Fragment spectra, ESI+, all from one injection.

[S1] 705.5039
(267.0002 0.08) (327.0797 0.15) (340.3571 0.08) (341.0201 0.08) (355.0685 0.11) (439.2049 0.15)[C26H32O4P+] (453.2233 0.50) (565.3448 0.51)[C35H50O4P+]
(579.3593 0.61)[C36H52O4P+] (580.3636 0.13) (691.4830 1.00)[C44H68O4P+ (loss of CH2)] (692.4847 0.35) (703.4857 0.18) (705.5001 0.14)[C45H70O4P+ precursor]
Which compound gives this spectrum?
Tentative composition C45H70O4P+. A better scan would help confirm this. (p = 0.55). It comes off at 10.9 min.
Possible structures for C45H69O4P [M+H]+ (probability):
tris(2-nonylphenyl) phosphate, CCCCCCCCCc1ccccc1OP(=O)(Oc1ccccc1CCCCCCCCC)Oc1ccccc1CCCCCCCCC 0.11
tris(4-nonylphenyl) phosphate, CCCCCCCCCc1ccc(OP(=O)(Oc2ccc(CCCCCCCCC)cc2)Oc2ccc(CCCCCCCCC)cc2)cc1 0.03
something else 0.86

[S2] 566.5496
(209.1167 0.09) (238.9980 0.06) (282.2789 0.52)[C18H36NO+] (283.1958 0.05) (283.2797 0.11) (300.2860 0.05) (301.2992 0.18) (310.3112 1.00)[C20H40NO+]
(311.2084 0.07) (311.3054 0.18) (328.3179 0.19) (338.3446 0.08) (368.2298 0.06) (401.2106 0.06)
Best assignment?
Composition C36H72NO3+; not identified further. A better scan would help confirm this. (p = 0.92). It comes off at 10.9 min.

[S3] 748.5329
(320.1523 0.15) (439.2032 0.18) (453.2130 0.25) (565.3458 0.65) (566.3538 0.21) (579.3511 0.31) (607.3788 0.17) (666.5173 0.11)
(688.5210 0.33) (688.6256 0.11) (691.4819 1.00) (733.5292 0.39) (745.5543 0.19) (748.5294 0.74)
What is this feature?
Tentative composition C41H75NNaO9+. This ion alone may not settle the call. It comes off at 10.6 min.

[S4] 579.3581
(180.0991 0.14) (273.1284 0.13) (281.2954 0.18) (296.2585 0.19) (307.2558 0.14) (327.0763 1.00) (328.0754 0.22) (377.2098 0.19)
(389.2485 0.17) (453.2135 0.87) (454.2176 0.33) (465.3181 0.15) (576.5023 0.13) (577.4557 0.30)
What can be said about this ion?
Tentative composition C36H52O4P+. A better scan would help confirm this. Much of the strong signal is not assigned to this ion. It comes off at 10.5 min.

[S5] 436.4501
(307.0322 0.06) (354.3723 1.00)[C23H48NO+ (loss of C6H10)] (355.3662 0.27) (356.3665 0.12) (413.1758 0.09) (436.4452 0.42)
Identity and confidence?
Composition C29H58NO+; not identified further. A better scan would help confirm this. (p = 0.93). It comes off at 11.2 min.

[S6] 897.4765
(219.1721 0.07) (351.1455 0.06) (415.1761 0.08)[C23H27O7+] (563.2278 1.00)[C32H35O9+] (564.2353 0.35)[C32H36O9+•] (566.2303 0.06) (619.2895 0.51)[C36H43O9+] (620.2943 0.22)
(675.3480 0.25) (676.3537 0.23) (677.3675 0.13)[C40H53O9+] (711.2650 0.13) (731.4157 0.09)[C44H59O9+] (767.3380 0.08)
Annotation?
Tentative composition C53H69O12+. (p = 0.57). It comes off at 10.8 min.
Possible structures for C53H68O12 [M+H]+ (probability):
CC(C)(C)c1cc(CCC(=O)OCC(COC(=O)CCc2ccc(O)cc2)(COC(=O)CCc2ccc(O)cc2)COC(=O)CCc2cc(C(C)(C)C)c(O)c(C(C)(C)C)c2)ccc1O (in silico) 0.14
something else 0.86

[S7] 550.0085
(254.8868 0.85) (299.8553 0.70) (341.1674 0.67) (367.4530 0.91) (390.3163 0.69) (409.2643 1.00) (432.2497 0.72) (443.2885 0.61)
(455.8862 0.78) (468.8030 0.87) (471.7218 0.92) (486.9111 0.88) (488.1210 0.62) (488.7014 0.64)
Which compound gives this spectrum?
Reads as inorganic or metal-containing ion. (p = 0.65). It comes off at 12.4 min.

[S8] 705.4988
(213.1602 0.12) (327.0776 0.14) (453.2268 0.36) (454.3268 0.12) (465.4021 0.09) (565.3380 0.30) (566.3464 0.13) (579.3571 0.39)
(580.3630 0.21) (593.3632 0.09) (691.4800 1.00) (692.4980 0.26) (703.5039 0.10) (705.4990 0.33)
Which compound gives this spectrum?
Tentative composition C45H70O4P+. A better scan would help confirm this. It comes off at 10.9 min.

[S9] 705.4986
(260.1397 0.08) (327.0787 0.19) (355.0686 0.12) (439.2083 0.15) (453.2166 0.28)[C27H34O4P+] (454.2155 0.14) (565.3422 0.44)[C35H50O4P+] (566.3433 0.19)
(579.3593 0.26)[C36H52O4P+] (580.3538 0.11) (691.4832 1.00)[C44H68O4P+ (loss of CH2)] (691.5582 0.10) (692.4933 0.38)[C44H69O4P+•] (705.4977 0.16)[C45H70O4P+ precursor]
Which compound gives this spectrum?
Tentative composition C45H70O4P+. A better scan would help confirm this. (p = 0.73). It comes off at 10.9 min.
Possible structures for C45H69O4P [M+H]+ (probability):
tris(2-nonylphenyl) phosphate, CCCCCCCCCc1ccccc1OP(=O)(Oc1ccccc1CCCCCCCCC)Oc1ccccc1CCCCCCCCC 0.13
tris(4-nonylphenyl) phosphate, CCCCCCCCCc1ccc(OP(=O)(Oc2ccc(CCCCCCCCC)cc2)Oc2ccc(CCCCCCCCC)cc2)cc1 0.03
something else 0.84

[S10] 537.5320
(175.0168 0.11) (281.2979 0.15) (282.2802 1.00)[C18H36NO+] (283.2845 0.16) (299.0504 0.05) (299.3008 0.10) (319.3340 0.04) (534.5034 0.07)
(535.3254 0.05)
Identity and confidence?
Tentatively N-[2-(hexadecanoylamino)ethyl]hexadecanamide, CCCCCCCCCCCCCCCC(=O)NCCNC(=O)CCCCCCCCCCCCCCC or a related isomer (C34H68N2O2, [M+H]+). A better scan would help confirm this. (p = 0.69). It comes off at 11.3 min.
Possible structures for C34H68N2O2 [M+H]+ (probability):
N-[2-(hexadecanoylamino)ethyl]hexadecanamide, CCCCCCCCCCCCCCCC(=O)NCCNC(=O)CCCCCCCCCCCCCCC 0.69
something else 0.31

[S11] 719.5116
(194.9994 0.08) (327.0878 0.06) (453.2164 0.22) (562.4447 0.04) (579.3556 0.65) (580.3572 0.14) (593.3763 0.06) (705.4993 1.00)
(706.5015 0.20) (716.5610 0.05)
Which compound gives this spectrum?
Candidate ion formulas, none certain: C41H72N2O6P+ 0.14. It comes off at 11.6 min.

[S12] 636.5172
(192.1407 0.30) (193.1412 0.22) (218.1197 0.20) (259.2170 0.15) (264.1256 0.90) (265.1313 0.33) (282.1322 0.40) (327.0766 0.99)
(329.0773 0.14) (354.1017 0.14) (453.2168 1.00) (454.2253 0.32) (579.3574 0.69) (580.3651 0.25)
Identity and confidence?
Tentative composition C38H70NO6+. A better scan would help confirm this. Much of the strong signal is not assigned to this ion. It comes off at 10.5 min.

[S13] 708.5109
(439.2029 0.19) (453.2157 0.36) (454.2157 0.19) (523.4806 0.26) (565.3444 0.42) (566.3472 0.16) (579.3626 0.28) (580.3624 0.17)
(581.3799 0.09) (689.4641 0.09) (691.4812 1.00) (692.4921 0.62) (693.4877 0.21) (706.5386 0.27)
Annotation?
Candidate ion formulas, none certain: C46H66N3O3+ 0.24. It comes off at 10.5 min.

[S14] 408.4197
(284.2924 0.18) (326.3415 1.00)[C21H44NO+ (loss of C6H10)] (327.3414 0.19) (408.4178 0.32)[C27H54NO+ precursor]
Which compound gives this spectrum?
Tentative composition C27H54NO+. A better scan would help confirm this. (p = 0.79). It comes off at 10.5 min.

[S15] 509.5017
(174.0132 0.06) (189.1242 0.05) (201.0737 0.06) (226.2192 0.06) (253.2633 0.25)[C16H33N2+] (254.2465 1.00)[C16H32NO+] (255.2489 0.08) (271.2774 0.06)
(272.2738 0.06) (281.2958 0.09)[C18H37N2+] (282.2808 0.61) (283.2845 0.26) (299.3078 0.09) (311.2003 0.05)
Which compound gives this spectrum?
Tentative composition C32H65N2O2+. A better scan would help confirm this. (p = 0.70). It comes off at 10.6 min.

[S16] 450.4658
(274.1495 0.07) (368.3876 1.00)[C24H50NO+ (loss of C6H10)] (369.3978 0.23) (370.3863 0.05) (448.3889 0.06) (450.4621 0.30)[C30H60NO+ precursor]
What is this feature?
Likely formula C30H59NO ([M+H]+, ion C30H60NO+). (p = 0.70). It comes off at 11.5 min.
Possible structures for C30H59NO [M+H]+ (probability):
CCCCCCCCCCCCCCCCCCCCCCCC(=O)NC1CCCCC1 (in silico) 0.10
something else 0.90

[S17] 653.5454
(190.1249 0.05) (192.1382 0.20)[C12H18NO+] (218.1159 0.05) (234.1143 0.05) (236.1293 0.12) (262.1070 0.05)[C14H16NO4+] (264.1230 1.00)[C14H18NO4+] (265.1286 0.11)
(282.1324 0.17)[C14H20NO5+]
Annotation?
Tentative composition C38H73N2O6+. This ion alone may not settle the call. (p = 0.73). It comes off at 10.5 min.

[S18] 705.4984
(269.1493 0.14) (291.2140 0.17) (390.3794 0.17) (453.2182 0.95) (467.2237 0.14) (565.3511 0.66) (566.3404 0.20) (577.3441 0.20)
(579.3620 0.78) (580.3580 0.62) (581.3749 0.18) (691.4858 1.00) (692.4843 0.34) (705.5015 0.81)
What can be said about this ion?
Tentative composition C45H70O4P+. A better scan would help confirm this. It comes off at 11.0 min.

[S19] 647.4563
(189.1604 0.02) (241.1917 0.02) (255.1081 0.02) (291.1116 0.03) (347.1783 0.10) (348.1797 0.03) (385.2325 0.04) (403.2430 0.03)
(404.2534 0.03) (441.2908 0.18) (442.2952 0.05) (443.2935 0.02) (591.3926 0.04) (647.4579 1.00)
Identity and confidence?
Composition C42H64O3P+; not identified further. A better scan would help confirm this. It comes off at 10.9 min.

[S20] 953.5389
(415.1700 0.07)[C30H23O2+] (471.2339 0.18)[C25H36NaO7+] (563.2283 1.00) (564.2236 0.30)[C35H31N3NaO3+] (565.2338 0.12) (619.2861 0.50) (620.2831 0.14) (621.2826 0.08)
(675.3526 0.41) (676.3607 0.30) (711.2769 0.10)[C40H40N4NaO7+] (731.4445 0.15) (732.4179 0.18) (767.3253 0.07)
Best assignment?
Tentative composition C56H74N4NaO8+. This ion alone may not settle the call. (p = 0.69). It comes off at 10.8 min.

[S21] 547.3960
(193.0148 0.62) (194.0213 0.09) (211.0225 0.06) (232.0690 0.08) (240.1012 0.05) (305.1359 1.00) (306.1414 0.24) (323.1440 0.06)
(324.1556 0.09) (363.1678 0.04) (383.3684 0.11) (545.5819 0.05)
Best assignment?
Composition C33H55O6+; not identified further. A better scan would help confirm this. It comes off at 10.8 min.

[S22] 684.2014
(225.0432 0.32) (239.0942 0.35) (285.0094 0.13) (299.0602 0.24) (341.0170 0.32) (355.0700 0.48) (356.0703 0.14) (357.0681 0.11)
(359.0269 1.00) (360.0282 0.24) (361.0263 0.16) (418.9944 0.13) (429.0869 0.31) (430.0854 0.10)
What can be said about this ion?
Reads as siloxane background ion. (p = 0.95). It comes off at 11.8 min.

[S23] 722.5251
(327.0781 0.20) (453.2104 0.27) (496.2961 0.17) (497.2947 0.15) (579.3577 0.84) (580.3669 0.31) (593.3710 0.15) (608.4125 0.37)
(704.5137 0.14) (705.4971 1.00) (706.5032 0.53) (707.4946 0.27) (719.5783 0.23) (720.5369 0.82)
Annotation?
Precursor loses NH3 to 705.4971, H2O to 704.5137. It comes off at 10.9 min.

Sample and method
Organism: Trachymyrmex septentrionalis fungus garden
Mass spectrometer: maXis
Material: fungus garden
Extract: dichloromethane/methanol
Method: C18 reversed phase, ESI, maXis Q-TOF
Dataset: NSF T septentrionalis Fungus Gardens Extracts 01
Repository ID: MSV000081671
